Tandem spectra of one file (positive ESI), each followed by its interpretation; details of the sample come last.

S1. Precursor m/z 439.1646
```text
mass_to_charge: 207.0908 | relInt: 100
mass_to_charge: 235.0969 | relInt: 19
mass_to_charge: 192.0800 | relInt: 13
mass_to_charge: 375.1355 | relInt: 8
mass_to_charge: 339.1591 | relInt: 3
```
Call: [M+H]+ of C22H23ClN6O2; a weak lead is CC(O)CCc1nc(Cl)c(CO)n1Cc1ccc(-c2ccccc2-c2nn[nH]n2)cc1 or something close to it. RT = 5.4 min.
Fragment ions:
235.0969 = C14H11N4+
207.0908 = C14H11N2+
192.0800 = C14H10N+
Structure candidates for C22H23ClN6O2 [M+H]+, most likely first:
CC(O)CCc1nc(Cl)c(CO)n1Cc1ccc(-c2ccccc2-c2nn[nH]n2)cc1 0.41
CCCC(O)c1nc(Cl)c(CO)n1Cc1ccc(-c2ccccc2-c2nn[nH]n2)cc1 0.06
none of these 0.53

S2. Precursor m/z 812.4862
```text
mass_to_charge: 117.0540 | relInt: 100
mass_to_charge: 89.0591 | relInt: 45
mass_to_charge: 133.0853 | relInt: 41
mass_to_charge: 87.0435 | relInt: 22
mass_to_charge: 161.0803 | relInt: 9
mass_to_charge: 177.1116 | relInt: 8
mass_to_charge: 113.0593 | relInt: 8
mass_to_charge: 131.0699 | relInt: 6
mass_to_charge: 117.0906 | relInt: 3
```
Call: Tentatively COC(=O)COCCOCCOCCOCCOCCOCCOCCOCCOCCOCCOCCOCCOCCOCCOCCOCCO (C35H70O19, [M+NH4]+). Likely class: Carboxylic acids and derivatives. RT = 5.2 min.
Fragment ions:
177.1116 = C8H17O4+
161.0803 = C7H13O4+
133.0853 = C6H13O3+
131.0699 = C6H11O3+
117.0540 = C5H9O3+
113.0593 = C6H9O2+
89.0591 = C4H9O2+
87.0435 = C4H7O2+
Structure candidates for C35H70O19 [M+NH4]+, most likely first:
COC(=O)COCCOCCOCCOCCOCCOCCOCCOCCOCCOCCOCCOCCOCCOCCOCCOCCO 0.64
O=C(O)CCOCCOCCOCCOCCOCCOCCOCCOCCOCCOCCOCCOCCOCCOCCOCCOCCO 0.04
none of these 0.32

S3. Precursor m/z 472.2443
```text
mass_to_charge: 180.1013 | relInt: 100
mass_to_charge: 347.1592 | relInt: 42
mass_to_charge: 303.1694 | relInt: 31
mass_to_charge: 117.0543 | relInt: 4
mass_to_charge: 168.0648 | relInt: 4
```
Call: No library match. Tentative formulas, best first: C25H34N3O6+, score 0.63. If right, neutral C25H33N3O6, [M+H]+. Under C25H34N3O6+: fragments: 347.1592 C18H23N2O5+, 303.1694 C17H23N2O3+, 180.1013 C10H14NO2+, 117.0543 C5H9O3+. RT = 5.5 min

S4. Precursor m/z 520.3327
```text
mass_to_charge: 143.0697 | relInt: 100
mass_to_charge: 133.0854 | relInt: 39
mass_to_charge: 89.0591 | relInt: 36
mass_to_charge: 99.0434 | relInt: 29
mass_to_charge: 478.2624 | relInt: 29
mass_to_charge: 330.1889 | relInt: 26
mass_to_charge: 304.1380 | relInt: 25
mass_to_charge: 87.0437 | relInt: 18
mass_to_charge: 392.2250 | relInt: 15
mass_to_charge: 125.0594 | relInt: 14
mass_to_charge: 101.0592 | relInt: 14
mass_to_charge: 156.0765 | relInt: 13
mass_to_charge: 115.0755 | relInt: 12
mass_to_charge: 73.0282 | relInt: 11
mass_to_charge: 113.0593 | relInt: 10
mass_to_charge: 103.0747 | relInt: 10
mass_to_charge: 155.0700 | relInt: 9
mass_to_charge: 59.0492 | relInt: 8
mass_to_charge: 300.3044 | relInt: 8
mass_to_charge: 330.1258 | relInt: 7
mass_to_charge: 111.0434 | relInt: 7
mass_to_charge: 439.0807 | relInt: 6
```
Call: C22H50NO12+; most likely C22H46O12 as [M+NH4]+. No structure assigned. RT = 5.3 min.
Fragment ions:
155.0700 = C8H11O3+
143.0697 = C7H11O3+
133.0854 = C6H13O3+
125.0594 = C7H9O2+
115.0755 = C6H11O2+
113.0593 = C6H9O2+
111.0434 = C6H7O2+
103.0747 = C5H11O2+
101.0592 = C5H9O2+
99.0434 = C5H7O2+
89.0591 = C4H9O2+
87.0437 = C4H7O2+
73.0282 = C3H5O2+
59.0492 = C3H7O+
Structure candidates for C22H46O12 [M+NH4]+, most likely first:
undecaethylene glycol, OCCOCCOCCOCCOCCOCCOCCOCCOCCOCCOCCO 0.10
none of these 0.90

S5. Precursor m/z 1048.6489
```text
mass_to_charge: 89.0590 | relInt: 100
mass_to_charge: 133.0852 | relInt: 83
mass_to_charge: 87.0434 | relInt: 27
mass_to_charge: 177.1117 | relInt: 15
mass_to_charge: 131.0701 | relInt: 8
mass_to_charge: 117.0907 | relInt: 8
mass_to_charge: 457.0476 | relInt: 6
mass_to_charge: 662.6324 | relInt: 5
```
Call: Tentatively OCCOCCOCCOCCOCCOCCOCCOCCOCCOCCOCCOCCOCCOCCOCCOCCOCCOCCOCCOCCOCCOCCOCCO (C46H94O24, [M+NH4]+). RT = 5.2 min.
Fragment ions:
177.1117 = C8H17O4+
133.0852 = C6H13O3+
131.0701 = C6H11O3+
117.0907 = C6H13O2+
89.0590 = C4H9O2+
87.0434 = C4H7O2+
Structure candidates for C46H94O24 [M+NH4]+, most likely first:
OCCOCCOCCOCCOCCOCCOCCOCCOCCOCCOCCOCCOCCOCCOCCOCCOCCOCCOCCOCCOCCOCCOCCO 0.67
none of these 0.33

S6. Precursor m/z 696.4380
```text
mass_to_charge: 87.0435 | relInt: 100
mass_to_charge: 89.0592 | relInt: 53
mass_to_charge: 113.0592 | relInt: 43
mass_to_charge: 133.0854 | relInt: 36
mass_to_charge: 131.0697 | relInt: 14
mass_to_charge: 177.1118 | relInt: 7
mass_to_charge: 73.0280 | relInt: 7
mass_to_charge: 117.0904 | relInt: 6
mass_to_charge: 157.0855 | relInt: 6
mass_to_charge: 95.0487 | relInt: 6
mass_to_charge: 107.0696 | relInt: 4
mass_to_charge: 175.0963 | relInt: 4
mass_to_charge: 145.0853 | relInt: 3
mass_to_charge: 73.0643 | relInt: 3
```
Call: Tentatively HO-PEG15-OH, OCCOCCOCCOCCOCCOCCOCCOCCOCCOCCOCCOCCOCCOCCOCCO (C30H62O16, [M+NH4]+). RT = 5.0 min.
Fragment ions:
177.1118 = C8H17O4+
175.0963 = C8H15O4+
157.0855 = C8H13O3+
133.0854 = C6H13O3+
131.0697 = C6H11O3+
117.0904 = C6H13O2+
113.0592 = C6H9O2+
107.0696 = C4H11O3+
95.0487 = C6H7O+
89.0592 = C4H9O2+
87.0435 = C4H7O2+
73.0280 = C3H5O2+
Structure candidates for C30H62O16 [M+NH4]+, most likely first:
HO-PEG15-OH, OCCOCCOCCOCCOCCOCCOCCOCCOCCOCCOCCOCCOCCOCCOCCO 0.54
COC(COCCOCCOCCOCCOCCOCCOCCOCCOCCOCCOCCOCCOCCO)OC (in silico) 0.03
none of these 0.43

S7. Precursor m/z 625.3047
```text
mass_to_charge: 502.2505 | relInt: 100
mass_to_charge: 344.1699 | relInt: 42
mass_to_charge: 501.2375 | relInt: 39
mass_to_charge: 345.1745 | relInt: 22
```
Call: The ion is C26H50NaO15+. This ion alone may not settle the call. RT = 5.4 min

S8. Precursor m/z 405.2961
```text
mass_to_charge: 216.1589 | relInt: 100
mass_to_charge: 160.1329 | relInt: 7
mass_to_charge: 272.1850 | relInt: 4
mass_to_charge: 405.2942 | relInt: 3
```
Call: Ion formula probably C20H41N2O6+. RT = 5.5 min.
Fragment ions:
405.2942 = C20H41N2O6+ precursor
272.1850 = C14H26NO4+
216.1589 = C11H22NO3+
160.1329 = C8H18NO2+

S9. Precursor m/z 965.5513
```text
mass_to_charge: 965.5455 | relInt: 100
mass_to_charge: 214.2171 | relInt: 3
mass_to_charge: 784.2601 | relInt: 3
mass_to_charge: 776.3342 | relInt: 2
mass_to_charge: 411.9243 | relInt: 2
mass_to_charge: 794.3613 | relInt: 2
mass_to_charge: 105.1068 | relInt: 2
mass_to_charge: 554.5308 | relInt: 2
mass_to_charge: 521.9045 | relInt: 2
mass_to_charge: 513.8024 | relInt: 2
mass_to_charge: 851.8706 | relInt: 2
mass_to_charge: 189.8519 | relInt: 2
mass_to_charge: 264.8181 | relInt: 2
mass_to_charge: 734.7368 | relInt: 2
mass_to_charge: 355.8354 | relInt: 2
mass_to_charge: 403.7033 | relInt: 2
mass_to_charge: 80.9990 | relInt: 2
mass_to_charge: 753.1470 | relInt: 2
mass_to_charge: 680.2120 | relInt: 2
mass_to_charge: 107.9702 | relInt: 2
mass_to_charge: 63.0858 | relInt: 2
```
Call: Ion formula probably C42H86NaO22+. This ion alone may not settle the call. RT = 5.0 min

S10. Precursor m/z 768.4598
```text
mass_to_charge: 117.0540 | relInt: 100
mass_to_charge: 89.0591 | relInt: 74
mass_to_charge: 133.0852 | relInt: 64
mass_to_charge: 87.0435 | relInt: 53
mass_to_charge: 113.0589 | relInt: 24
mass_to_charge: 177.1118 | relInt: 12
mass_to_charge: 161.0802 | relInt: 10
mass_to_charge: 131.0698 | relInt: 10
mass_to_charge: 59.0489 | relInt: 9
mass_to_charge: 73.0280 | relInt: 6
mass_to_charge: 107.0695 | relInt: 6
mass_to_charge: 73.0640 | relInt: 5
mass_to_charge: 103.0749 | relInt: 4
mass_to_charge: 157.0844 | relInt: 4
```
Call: Tentatively COC(=O)COCCOCCOCCOCCOCCOCCOCCOCCOCCOCCOCCOCCOCCOCCOCCO (C33H66O18, [M+NH4]+). RT = 5.1 min.
Fragment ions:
177.1118 = C8H17O4+
161.0802 = C7H13O4+
133.0852 = C6H13O3+
131.0698 = C6H11O3+
117.0540 = C5H9O3+
113.0589 = C6H9O2+
107.0695 = C4H11O3+
103.0749 = C5H11O2+
89.0591 = C4H9O2+
87.0435 = C4H7O2+
73.0640 = C4H9O+
73.0280 = C3H5O2+
59.0489 = C3H7O+
Structure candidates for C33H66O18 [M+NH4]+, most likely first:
COC(=O)COCCOCCOCCOCCOCCOCCOCCOCCOCCOCCOCCOCCOCCOCCOCCO 0.51
O=C(O)CCOCCOCCOCCOCCOCCOCCOCCOCCOCCOCCOCCOCCOCCOCCOCCO 0.09
none of these 0.40

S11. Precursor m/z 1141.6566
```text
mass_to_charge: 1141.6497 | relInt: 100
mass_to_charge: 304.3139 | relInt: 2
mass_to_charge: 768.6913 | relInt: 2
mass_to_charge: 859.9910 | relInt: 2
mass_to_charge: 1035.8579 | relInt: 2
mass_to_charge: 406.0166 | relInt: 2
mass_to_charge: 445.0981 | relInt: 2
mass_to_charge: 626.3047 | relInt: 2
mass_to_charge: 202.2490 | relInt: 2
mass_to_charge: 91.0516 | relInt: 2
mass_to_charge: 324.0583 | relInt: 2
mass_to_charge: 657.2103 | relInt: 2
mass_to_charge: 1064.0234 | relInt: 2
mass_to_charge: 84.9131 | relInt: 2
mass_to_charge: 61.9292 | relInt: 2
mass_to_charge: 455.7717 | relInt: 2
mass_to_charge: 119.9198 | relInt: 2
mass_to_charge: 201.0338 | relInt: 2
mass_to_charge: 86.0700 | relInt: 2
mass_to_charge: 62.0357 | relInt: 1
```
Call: Ion formula probably C52H101O26+. This ion alone may not settle the call. RT = 5.3 min

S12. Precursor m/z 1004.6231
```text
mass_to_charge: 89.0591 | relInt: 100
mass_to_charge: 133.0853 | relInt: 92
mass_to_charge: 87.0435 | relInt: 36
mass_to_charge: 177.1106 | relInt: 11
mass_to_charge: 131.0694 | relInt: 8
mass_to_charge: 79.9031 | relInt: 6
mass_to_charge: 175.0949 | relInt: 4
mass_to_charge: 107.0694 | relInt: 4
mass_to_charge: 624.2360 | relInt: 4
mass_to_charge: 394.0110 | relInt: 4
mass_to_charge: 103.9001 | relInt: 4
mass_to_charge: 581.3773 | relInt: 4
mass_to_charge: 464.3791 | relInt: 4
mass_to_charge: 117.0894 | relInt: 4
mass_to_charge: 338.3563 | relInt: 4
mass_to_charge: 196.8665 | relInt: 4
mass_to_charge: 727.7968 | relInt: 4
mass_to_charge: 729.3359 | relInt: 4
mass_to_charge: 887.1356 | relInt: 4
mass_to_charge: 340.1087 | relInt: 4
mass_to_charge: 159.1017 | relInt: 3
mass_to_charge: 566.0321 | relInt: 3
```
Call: [M+NH4]+ of C44H90O23, probably OCCOCCOCCOCCOCCOCCOCCOCCOCCOCCOCCOCCOCCOCCOCCOCCOCCOCCOCCOCCOCCOCCO. Likely class: Organooxygen compounds. RT = 5.1 min.
Fragment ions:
177.1106 = C8H17O4+ (*CCOCCOCCOCCO)
175.0949 = C8H15O4+
133.0853 = C6H13O3+ (*CCOCCOCCO)
131.0694 = C6H11O3+
107.0694 = C4H11O3+ (*OCCOCCO)
89.0591 = C4H9O2+ (*CCOCCO)
87.0435 = C4H7O2+
Structure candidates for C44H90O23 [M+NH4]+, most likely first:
OCCOCCOCCOCCOCCOCCOCCOCCOCCOCCOCCOCCOCCOCCOCCOCCOCCOCCOCCOCCOCCOCCO 0.73
none of these 0.27

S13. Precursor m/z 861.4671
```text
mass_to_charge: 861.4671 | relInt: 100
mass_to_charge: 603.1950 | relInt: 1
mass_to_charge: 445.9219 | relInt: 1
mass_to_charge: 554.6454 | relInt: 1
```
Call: Ion formula probably C37H74NaO20+. This ion alone may not settle the call. RT = 5.3 min

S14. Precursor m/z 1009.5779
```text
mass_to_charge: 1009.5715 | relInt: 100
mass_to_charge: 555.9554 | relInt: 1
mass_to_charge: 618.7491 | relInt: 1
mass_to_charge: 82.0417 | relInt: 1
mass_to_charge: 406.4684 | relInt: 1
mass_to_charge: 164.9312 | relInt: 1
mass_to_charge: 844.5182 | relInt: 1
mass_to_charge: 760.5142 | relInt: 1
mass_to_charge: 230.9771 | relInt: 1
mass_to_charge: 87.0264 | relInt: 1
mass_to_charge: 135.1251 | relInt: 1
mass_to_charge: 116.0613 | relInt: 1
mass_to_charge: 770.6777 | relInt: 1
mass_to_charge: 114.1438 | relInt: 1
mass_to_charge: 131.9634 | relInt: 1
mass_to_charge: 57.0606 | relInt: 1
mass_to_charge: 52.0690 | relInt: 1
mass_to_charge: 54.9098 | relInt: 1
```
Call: Ion formula probably C44H90NaO23+. This ion alone may not settle the call. RT = 5.1 min

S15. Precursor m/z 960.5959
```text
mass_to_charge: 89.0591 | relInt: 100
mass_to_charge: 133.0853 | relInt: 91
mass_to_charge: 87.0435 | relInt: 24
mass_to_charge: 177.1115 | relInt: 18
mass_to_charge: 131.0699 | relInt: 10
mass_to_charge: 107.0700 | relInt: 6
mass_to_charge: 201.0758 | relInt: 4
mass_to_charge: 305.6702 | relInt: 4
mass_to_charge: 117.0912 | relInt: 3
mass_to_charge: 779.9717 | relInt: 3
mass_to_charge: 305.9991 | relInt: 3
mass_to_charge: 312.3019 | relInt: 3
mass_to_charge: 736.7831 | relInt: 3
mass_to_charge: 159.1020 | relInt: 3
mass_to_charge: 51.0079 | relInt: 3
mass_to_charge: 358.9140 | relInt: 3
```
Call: [M+NH4]+ of C42H86O22, probably OCCOCCOCCOCCOCCOCCOCCOCCOCCOCCOCCOCCOCCOCCOCCOCCOCCOCCOCCOCCOCCO. RT = 5.0 min.
Fragment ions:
201.0758 = C9H13O5+
177.1115 = C8H17O4+ (*CCOCCOCCOCCO)
133.0853 = C6H13O3+ (*CCOCCOCCO)
131.0699 = C6H11O3+
107.0700 = C4H11O3+ (*OCCOCCO)
89.0591 = C4H9O2+ (*CCOCCO)
87.0435 = C4H7O2+
Structure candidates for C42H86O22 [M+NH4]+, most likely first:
OCCOCCOCCOCCOCCOCCOCCOCCOCCOCCOCCOCCOCCOCCOCCOCCOCCOCCOCCOCCOCCO 0.76
none of these 0.24

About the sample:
Source given for the study: environmental samples
Acquired on: LTQ Orbitrap Elite
Run details: site: Tijuana River; material: seawater or river water; latitude and longitude as deposited: 32.55 N, 117.08 W; setting: river water (Tijuana River); method: LC-MS/MS positive mode, LTQ Orbitrap Elite; extract: PPL solid-phase extraction
Project: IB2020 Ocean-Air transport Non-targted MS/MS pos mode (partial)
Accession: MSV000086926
